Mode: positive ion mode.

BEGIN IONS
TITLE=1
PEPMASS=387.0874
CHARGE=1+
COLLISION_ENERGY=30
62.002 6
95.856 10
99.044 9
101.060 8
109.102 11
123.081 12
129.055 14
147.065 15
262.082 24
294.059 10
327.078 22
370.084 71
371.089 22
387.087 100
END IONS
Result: No annotation. tR 9.3 min.

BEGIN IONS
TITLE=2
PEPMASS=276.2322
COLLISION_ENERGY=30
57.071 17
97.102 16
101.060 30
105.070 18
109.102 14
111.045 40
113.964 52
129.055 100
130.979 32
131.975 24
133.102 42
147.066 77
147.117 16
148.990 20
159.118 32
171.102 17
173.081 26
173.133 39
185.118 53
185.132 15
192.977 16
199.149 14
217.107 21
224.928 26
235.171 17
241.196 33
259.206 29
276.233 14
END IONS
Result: Ion formula probably C18H30NO+. This spectrum alone may not be enough to confirm it. Some main peaks are unassigned, so the spectrum may be mixed. tR 9.4 min.

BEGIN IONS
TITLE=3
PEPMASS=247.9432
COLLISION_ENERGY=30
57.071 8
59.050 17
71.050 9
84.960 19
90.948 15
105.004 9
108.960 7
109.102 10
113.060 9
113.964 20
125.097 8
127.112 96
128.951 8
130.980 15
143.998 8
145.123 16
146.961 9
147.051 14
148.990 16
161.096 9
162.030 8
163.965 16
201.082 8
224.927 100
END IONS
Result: Reads as iron adduct ion (FeC6H8O5S+). Estimated probability 0.69. tR 9.4 min.

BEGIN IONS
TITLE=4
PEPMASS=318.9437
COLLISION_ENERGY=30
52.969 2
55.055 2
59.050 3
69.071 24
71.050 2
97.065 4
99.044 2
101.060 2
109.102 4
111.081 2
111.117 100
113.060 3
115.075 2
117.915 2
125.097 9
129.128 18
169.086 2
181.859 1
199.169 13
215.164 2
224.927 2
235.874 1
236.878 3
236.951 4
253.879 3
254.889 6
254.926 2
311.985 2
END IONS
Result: Not annotated. The spectrum may be mixed. tR 9.4 min.

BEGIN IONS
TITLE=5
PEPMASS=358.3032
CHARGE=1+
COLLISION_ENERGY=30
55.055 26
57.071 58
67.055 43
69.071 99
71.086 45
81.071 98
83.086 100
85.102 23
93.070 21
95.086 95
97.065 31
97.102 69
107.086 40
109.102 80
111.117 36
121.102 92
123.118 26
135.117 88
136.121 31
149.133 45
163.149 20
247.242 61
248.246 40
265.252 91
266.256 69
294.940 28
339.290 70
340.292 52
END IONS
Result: Likely the lipid MG 18:1 (C21H40O4, [M+H]+). What was isolated is the M+1 isotope of that ion. Estimated probability 0.86. tR 9.5 min.

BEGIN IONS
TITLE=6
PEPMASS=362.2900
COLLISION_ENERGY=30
69.071 5 C5H9+
71.050 6 C4H7O+
81.070 6 C6H9+
95.086 6 C7H11+
97.066 7 C6H9O+
97.102 7 C7H13+
99.045 7 C5H7O2+
109.102 4 C8H13+
111.117 7 C8H15+
123.118 4 C9H15+
129.055 58 C6H9O3+
130.058 7
217.196 10 C16H25+
220.905 7
225.222 100 C15H29O+
226.225 14
235.207 6 C16H27O+
238.916 5
251.047 20
253.216 33 C16H29O2+
253.865 19
254.220 7
256.886 4
271.876 7
297.936 6
298.936 10
327.253 79 C19H35O4+ (loss of H2O + NH3)
328.257 16
END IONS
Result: Ion formula probably C19H40NO5+. Estimated probability 0.77. tR 9.7 min.

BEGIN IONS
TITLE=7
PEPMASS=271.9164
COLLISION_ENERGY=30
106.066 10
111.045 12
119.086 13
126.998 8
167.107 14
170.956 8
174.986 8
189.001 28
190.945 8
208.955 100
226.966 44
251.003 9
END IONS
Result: No confident match or formula. tR 9.8 min.

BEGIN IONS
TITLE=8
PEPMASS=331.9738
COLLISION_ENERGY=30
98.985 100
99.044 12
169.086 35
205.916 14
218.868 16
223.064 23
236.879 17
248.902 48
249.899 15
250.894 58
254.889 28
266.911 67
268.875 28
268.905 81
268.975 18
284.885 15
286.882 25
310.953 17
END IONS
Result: Reads as inorganic or metal-containing ion. Estimated probability 0.80. The spectrum may be mixed. tR 9.8 min.

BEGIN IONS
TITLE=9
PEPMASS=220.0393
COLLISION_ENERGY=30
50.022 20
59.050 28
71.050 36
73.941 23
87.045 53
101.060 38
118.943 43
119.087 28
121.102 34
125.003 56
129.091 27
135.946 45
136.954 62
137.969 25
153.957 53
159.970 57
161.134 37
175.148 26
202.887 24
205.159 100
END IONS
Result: No annotation. tR 10.0 min.

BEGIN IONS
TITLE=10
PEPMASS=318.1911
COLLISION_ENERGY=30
69.070 14 C5H9+
71.050 10 C4H7O+
97.065 21 C6H9O+
97.102 9 C7H13+
99.045 20 C5H7O2+
101.060 14 C5H9O2+
106.066 35
109.102 19 C8H13+
111.117 48 C8H15+
113.060 11 C6H9O2+
125.096 100 C8H13O+
132.045 15
150.056 14 C8H8NO2+
169.086 9 C9H13O3+
208.884 21
213.148 27
225.102 15
226.107 11
226.894 13
234.923 15
234.961 13
236.878 39
252.935 9
253.882 24
254.889 43
254.921 15
259.269 9
276.898 20
END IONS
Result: Ion formula probably C15H28NO6+. This spectrum alone may not be enough to confirm it. Estimated probability 0.76. The spectrum may be mixed. tR 10.0 min.

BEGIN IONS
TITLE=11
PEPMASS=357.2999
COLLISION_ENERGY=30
57.071 20 C4H9+
67.055 9 C5H7+
69.071 24 C5H9+
71.086 20 C5H11+
81.071 22 C6H9+
83.086 15 C6H11+
84.045 29
87.044 7 C4H7O2+
89.060 21
95.086 39 C7H11+
97.102 17 C7H13+
102.056 32
107.086 15 C8H11+
109.102 25 C8H13+
111.117 9 C8H15+
115.040 23 C5H7O3+
116.043 6
121.102 23 C9H13+
123.117 9 C9H15+
130.050 77
133.086 12
135.117 19 C10H15+
148.061 100
149.133 15 C11H17+
247.242 16 C18H31+
265.253 19 C18H33O+ (loss of C3H8O3)
339.290 20 C21H39O3+ (loss of H2O)
340.292 7
END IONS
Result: Ion formula C21H41O4+; adduct and structure open. Estimated probability 0.99. tR 10.1 min.

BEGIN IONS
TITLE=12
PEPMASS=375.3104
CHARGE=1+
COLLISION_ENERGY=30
57.071 25 C4H9+
67.055 20 C5H7+
69.071 33 C5H9+
71.086 16 C5H11+
81.071 46 C6H9+
83.086 40 C6H11+
85.102 20 C6H13+
95.086 79 C7H11+
97.065 31 C6H9O+
97.102 46 C7H13+
107.086 16 C8H11+
109.102 45 C8H13+
111.081 30 C7H11O+
111.118 30 C8H15+
113.060 28 C6H9O2+
115.039 21 C5H7O3+
115.076 17 C6H11O2+
121.102 42 C9H13+
123.081 19 C8H11O+
123.118 31 C9H15+
135.117 76 C10H15+
149.133 30 C11H17+
163.149 21 C12H19+
169.087 27 C9H13O3+
247.242 80 C18H31+
265.253 100 C18H33O+
336.408 16
339.290 80 C21H39O3+ (loss of 2 H2O)
END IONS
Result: Likely the lipid MG 18:0;O (C21H42O5, [M+H]+). Estimated probability 0.85. tR 10.1 min.

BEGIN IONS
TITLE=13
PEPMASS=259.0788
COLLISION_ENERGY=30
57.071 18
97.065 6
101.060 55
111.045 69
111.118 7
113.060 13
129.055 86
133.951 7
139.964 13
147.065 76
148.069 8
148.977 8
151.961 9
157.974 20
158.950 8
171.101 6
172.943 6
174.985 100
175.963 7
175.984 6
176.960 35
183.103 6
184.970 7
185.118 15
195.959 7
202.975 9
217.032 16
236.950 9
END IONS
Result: Candidate ion formulas, none certain: C9H16NaO7+ (score 0.19, explains 53%). The spectrum may be mixed. tR 10.2 min.

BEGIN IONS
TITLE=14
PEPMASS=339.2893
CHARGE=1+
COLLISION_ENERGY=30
55.958 32
69.071 97 C5H9+
83.086 84 C6H11+
95.086 100 C7H11+
97.065 53 C6H9O+
109.102 60 C8H13+
111.118 74 C8H15+
121.101 51 C9H13+
139.112 41 C9H15O+
168.942 39
213.922 42
256.757 44
256.842 59
274.853 99
339.290 53 C21H39O3+ (precursor)
END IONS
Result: Ion formula probably C21H39O3+. Possibly formed in the source. Estimated probability 0.81. tR 10.5 min.

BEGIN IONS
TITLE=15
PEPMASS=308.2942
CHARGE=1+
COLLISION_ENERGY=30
57.071 20 C4H9+
67.055 17 C5H7+
69.071 71 C5H9+
70.074 18
71.086 21 C5H11+
81.071 44 C6H9+
83.086 38 C6H11+
95.086 60 C7H11+
97.102 38 C7H13+
101.060 19
107.086 18 C8H11+
109.102 39 C8H13+
111.117 65 C8H15+
112.121 89
113.124 31
114.092 16
121.102 26 C9H13+
123.117 16 C9H15+
126.092 17
133.102 20 C10H13+
135.117 22 C10H15+
220.906 23
224.928 100
265.931 17
266.937 58
266.974 57
273.260 29
291.268 28 C20H35O+ (loss of NH3)
END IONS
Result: Ion formula probably C20H38NO+. Estimated probability 0.52. tR 10.8 min.

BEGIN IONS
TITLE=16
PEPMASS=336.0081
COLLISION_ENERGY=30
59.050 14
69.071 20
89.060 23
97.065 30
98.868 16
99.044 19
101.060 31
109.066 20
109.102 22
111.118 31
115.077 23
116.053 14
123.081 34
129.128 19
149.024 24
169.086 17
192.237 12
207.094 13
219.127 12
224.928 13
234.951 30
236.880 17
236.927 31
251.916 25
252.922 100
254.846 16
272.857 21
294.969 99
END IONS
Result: Reads as metal adduct ion. Estimated probability 0.54. The spectrum may be mixed. tR 10.8 min.

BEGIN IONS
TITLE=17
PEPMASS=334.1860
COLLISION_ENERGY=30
68.948 24
69.071 38 C5H9+
71.050 25 C4H7O+
89.061 65 C4H9O2+
95.086 32 C7H11+
97.065 62 C6H9O+
99.045 27 C5H7O2+
101.060 47 C5H9O2+
109.066 55 C7H9O+
111.045 28 C6H7O2+
111.118 30 C8H15+
113.060 65 C6H9O2+
115.076 36 C6H11O2+
125.097 44 C8H13O+
131.071 29 C6H11O3+
149.023 28 C8H5O3+
169.087 49 C9H13O3+
199.255 33
232.925 65
237.909 42
250.935 54
252.897 42
252.923 100
253.866 93
268.911 40
270.903 44
271.876 63
END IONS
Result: Ion formula probably C15H28NO7+. This spectrum alone may not be enough to confirm it. Estimated probability 0.82. tR 10.9 min.

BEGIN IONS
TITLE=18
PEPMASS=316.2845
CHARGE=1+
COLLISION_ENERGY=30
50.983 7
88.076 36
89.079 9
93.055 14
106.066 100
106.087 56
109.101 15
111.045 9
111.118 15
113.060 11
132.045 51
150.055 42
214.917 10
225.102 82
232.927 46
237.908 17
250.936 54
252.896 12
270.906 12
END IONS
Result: Ion formula probably C18H38NO3+. The spectrum may be mixed. tR 11.0 min.

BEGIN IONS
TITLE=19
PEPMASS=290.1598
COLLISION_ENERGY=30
52.919 8
69.071 62 C5H9+
70.074 35
95.086 9 C7H11+
97.102 11 C7H13+
101.060 21 C5H9O2+
109.065 9 C7H9O+
111.044 10 C6H7O2+
111.117 100 C8H15+
112.121 75
113.124 23
121.102 14 C9H13+
123.081 16 C8H11O+
127.076 24 C7H11O2+
139.112 23 C9H15O+
167.107 19 C10H15O2+
169.086 67 C9H13O3+
185.118 12 C10H17O3+
209.118 11 C12H17O3+ (loss of CH7NO3)
224.927 85
226.928 30
227.128 19 C12H19O4+ (loss of CH5NO2)
232.101 8
244.939 11
253.882 16
255.124 16 C13H19O5+ (loss of H2O + NH3)
266.936 9
266.974 21
END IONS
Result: Ion formula probably C13H24NO6+. Estimated probability 0.64. The spectrum may be mixed. tR 11.0 min.

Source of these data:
Source given for the study: Reticulitermes speratus
Acquired on: Q Exactive
Sample metadata: organism: Reticulitermes speratus; isolate: KF_MT552; tissue: King food
Accession: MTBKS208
